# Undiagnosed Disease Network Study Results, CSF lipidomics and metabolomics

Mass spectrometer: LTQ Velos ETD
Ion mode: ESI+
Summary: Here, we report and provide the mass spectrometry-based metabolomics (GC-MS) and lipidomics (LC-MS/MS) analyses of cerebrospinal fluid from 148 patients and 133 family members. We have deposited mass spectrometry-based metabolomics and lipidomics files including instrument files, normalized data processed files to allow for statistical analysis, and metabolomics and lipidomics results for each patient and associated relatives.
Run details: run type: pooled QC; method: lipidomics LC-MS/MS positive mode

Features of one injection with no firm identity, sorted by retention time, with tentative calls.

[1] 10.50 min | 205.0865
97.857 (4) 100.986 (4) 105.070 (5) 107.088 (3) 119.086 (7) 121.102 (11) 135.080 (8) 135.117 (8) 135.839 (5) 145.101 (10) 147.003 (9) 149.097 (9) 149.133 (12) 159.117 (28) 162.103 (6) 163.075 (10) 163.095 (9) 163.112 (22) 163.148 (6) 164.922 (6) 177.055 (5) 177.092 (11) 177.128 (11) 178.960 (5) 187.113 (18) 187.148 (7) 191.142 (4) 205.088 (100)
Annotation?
Best ion formula, uncertain: C12H13O3+.

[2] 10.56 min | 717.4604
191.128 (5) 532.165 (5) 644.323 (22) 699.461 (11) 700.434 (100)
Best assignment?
Likely Antioxidant TH-1790, Cc1cc(C(C)(C)C)c(O)c(C)c1Cn1c(=O)n(Cc2c(C)cc(C(C)(C)C)c(O)c2C)c(=O)n(Cc2c(C)cc(C(C)(C)C)c(O)c2C)c1=O (C42H57N3O6, [M+NH4]+). This scan alone may not settle the call.
Candidates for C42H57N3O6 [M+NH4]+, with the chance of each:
  Antioxidant TH-1790, Cc1cc(C(C)(C)C)c(O)c(C)c1Cn1c(=O)n(Cc2c(C)cc(C(C)(C)C)c(O)c2C)c(=O)n(Cc2c(C)cc(C(C)(C)C)c(O)c2C)c1=O 0.76
  other 0.24
Annotated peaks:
  191.128 = C9H19O4+
  700.434 = C42H58N3O6+

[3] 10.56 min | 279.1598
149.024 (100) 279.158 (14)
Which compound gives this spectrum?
Tentatively Dibutyl phthalate, CCCCOC(=O)c1ccccc1C(=O)OCCCC or a related isomer (C16H22O4, [M+H]+). Likely class: Benzene and substituted derivatives.
Candidates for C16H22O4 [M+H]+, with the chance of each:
  Dibutyl phthalate, CCCCOC(=O)c1ccccc1C(=O)OCCCC 0.52
  Diisobutyl phthalate, CC(C)COC(=O)c1ccccc1C(=O)OCC(C)C 0.07
  MEHP, CCCCC(CC)COC(=O)c1ccccc1C(=O)O 0.05
  other 0.36
Annotated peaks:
  149.024 = C8H5O3+
  279.158 = C16H23O4+ (precursor)

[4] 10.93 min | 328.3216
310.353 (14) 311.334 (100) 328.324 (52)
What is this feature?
Composition C20H42NO2+; not identified further. Some main peaks are unassigned, so the spectrum may be mixed.

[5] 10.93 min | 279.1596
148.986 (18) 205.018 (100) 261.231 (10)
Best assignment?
Composition C16H23O4+; not identified further. This scan alone may not settle the call. Some main peaks are unassigned, so the spectrum may be mixed.

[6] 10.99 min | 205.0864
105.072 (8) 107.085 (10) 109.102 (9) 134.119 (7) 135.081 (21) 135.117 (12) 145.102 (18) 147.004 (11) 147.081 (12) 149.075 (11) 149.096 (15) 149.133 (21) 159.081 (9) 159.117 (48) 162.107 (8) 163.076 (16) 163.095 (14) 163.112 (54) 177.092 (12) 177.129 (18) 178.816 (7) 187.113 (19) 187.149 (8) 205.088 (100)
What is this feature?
Best ion formula, uncertain: C12H13O3+.

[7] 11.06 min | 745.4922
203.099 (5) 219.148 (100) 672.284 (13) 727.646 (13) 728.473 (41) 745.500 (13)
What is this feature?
Best ion formula, uncertain: C44H65N4O6+. Another ion of the same compound would help confirm this.

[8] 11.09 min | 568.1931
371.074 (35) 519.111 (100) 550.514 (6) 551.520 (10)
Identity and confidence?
Likely siloxane background ion. This scan alone may not settle the call.

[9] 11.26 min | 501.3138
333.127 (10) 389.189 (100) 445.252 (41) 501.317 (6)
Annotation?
C30H46O4P+; most likely C30H45O4P as [M+H]+. No structure assigned.
Candidates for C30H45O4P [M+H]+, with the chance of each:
  CC1c2cc(C(C)(C)C)cc(C(C)(C)C)c2OP(=O)(O)Oc2c1cc(C(C)(C)C)cc2C(C)(C)C 0.22
  Cc1c(C(C)(C)C)cc(C(C)(C)C)c2c1-c1c(C)c(C(C)(C)C)cc(C(C)(C)C)c1OP(=O)(O)O2 0.06
  CC(C)(C)c1cc2c(c(C(C)(C)C)c1)OP(=O)(O)Oc1c(cc(C(C)(C)C)cc1C(C)(C)C)CC2 0.04
  other 0.68
Annotated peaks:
  333.127 = C18H22O4P+
  389.189 = C22H30O4P+
  445.252 = C26H38O4P+
  501.317 = C30H46O4P+ (precursor)

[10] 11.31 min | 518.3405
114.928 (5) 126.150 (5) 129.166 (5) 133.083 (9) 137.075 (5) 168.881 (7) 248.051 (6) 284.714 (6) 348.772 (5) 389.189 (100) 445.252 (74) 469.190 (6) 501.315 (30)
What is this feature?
Best ion formula, uncertain: C30H49NO4P+. Another ion of the same compound would help confirm this.
Annotated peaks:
  389.189 = C22H30O4P+
  445.252 = C26H38O4P+
  501.315 = C30H46O4P+

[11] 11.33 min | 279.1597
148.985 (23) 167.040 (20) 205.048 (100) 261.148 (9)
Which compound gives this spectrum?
Composition C16H23O4+; not identified further. This scan alone may not settle the call. Some main peaks are unassigned, so the spectrum may be mixed.

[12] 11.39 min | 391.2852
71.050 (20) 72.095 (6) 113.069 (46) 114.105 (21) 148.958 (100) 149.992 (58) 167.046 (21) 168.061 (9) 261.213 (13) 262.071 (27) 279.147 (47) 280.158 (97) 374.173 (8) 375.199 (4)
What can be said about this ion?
Composition C24H39O4+; not identified further. This scan alone may not settle the call. Some main peaks are unassigned, so the spectrum may be mixed.

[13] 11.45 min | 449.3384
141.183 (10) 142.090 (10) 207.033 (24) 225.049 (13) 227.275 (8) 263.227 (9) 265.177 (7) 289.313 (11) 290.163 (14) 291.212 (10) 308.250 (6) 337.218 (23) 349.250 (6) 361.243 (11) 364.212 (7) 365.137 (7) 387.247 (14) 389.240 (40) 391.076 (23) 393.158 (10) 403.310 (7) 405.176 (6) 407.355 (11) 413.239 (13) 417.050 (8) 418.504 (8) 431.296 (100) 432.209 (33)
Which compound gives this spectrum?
Best ion formula, uncertain: C26H45N2O4+. This scan alone may not settle the call.

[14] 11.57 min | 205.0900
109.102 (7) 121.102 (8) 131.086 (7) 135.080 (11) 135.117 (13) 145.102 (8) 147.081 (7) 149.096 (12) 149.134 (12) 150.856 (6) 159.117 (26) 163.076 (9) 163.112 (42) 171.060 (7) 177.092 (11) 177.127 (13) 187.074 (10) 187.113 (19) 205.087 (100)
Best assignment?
Small ions: 109.102 C8H13+.

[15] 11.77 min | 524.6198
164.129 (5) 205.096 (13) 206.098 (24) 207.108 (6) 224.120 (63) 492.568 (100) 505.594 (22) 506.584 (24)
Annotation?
Likely inorganic or metal-containing ion. This scan alone may not settle the call.

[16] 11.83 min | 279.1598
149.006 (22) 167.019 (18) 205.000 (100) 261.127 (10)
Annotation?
Composition C16H23O4+; not identified further. This scan alone may not settle the call. Some main peaks are unassigned, so the spectrum may be mixed.

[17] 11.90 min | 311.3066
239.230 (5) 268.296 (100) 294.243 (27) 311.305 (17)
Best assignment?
Best ion formula, uncertain: C19H39N2O+. Some main peaks are unassigned, so the spectrum may be mixed.

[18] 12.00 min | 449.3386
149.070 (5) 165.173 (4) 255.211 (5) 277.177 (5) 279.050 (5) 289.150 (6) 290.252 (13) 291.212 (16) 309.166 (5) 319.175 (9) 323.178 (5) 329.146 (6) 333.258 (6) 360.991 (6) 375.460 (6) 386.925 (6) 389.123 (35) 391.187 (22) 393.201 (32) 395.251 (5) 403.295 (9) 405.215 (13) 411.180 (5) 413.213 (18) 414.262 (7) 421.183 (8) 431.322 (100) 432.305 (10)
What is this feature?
Best ion formula, uncertain: C26H45N2O4+.

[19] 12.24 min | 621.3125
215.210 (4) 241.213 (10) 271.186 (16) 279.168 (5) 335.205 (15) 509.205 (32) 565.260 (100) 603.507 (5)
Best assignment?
Composition C33H51O7P2+; not identified further. This scan alone may not settle the call.
